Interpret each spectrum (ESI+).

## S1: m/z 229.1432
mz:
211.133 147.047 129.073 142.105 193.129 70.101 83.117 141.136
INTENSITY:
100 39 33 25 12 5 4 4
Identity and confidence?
Neutral losses: H2O to 211.133. Best ion formula, uncertain: C12H21O4+. This scan alone may not settle the call. Some main peaks are unassigned, so the spectrum may be mixed. RT 216 s.

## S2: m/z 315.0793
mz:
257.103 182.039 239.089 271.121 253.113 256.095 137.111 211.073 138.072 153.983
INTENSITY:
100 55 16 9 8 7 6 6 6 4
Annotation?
Best ion formula, uncertain: C10H16N2NaO8+. This scan alone may not settle the call. Some main peaks are unassigned, so the spectrum may be mixed. RT 218 s.

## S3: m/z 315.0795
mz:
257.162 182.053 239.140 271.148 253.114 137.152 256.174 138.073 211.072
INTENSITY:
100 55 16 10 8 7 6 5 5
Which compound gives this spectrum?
Best ion formula, uncertain: C10H16N2NaO8+. This scan alone may not settle the call. Some main peaks are unassigned, so the spectrum may be mixed. RT 217 s.

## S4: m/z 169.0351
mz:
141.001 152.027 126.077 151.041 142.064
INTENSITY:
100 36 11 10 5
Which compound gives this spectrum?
Best ion formula, uncertain: C5H5N4O3+. This scan alone may not settle the call. Some main peaks are unassigned, so the spectrum may be mixed. RT 217 s.

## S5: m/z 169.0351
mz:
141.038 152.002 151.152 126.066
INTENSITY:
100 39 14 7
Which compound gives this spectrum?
Best ion formula, uncertain: C5H5N4O3+. This scan alone may not settle the call. RT 214 s.

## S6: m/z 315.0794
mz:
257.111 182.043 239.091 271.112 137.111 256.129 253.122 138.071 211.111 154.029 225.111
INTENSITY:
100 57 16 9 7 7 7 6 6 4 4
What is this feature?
Best ion formula, uncertain: C10H16N2NaO8+. This scan alone may not settle the call. Some main peaks are unassigned, so the spectrum may be mixed. RT 214 s.

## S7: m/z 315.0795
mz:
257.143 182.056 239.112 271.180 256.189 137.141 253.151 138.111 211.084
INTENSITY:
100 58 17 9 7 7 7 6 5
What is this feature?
Best ion formula, uncertain: C10H16N2NaO8+. This scan alone may not settle the call. Some main peaks are unassigned, so the spectrum may be mixed. RT 215 s.

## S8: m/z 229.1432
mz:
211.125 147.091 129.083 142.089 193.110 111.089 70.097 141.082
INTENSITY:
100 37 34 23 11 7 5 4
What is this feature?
Best ion formula, uncertain: C12H21O4+. This scan alone may not settle the call. Some main peaks are unassigned, so the spectrum may be mixed. RT 219 s.

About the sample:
Species: Homo sapiens
Acquired on: LTQ Orbitrap Velos (Thermo Scientific)
Material: maternal plasma
Data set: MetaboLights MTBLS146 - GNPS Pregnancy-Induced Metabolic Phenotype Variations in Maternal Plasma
